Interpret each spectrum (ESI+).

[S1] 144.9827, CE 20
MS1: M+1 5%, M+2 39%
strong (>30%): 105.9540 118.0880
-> Ion formula probably C5H2N2NaS+. This scan alone may not settle the call. Much of the strong signal is not assigned to this ion. tR 13.4 min.

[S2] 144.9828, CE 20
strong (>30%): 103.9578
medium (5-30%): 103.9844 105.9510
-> Ion formula probably C5H2N2NaS+. This scan alone may not settle the call. Much of the strong signal is not assigned to this ion. tR 13.4 min.

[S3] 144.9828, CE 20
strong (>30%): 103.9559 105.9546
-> Ion formula probably C5H2N2NaS+. This scan alone may not settle the call. Much of the strong signal is not assigned to this ion. tR 13.4 min.

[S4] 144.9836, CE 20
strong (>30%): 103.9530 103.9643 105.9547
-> Ion formula probably C5H2N2NaS+. This scan alone may not settle the call. Much of the strong signal is not assigned to this ion. tR 13.4 min.

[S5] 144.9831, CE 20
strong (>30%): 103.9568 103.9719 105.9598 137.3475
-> Ion formula probably C5H2N2NaS+. This scan alone may not settle the call. Much of the strong signal is not assigned to this ion. tR 13.5 min.

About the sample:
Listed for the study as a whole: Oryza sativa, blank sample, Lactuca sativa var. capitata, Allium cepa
Acquired on: Waters Xevo G2 Q-Tof
This injection: organism: Triticum aestivum; tissue: Endosperm; cultivar: Norin 61
Study: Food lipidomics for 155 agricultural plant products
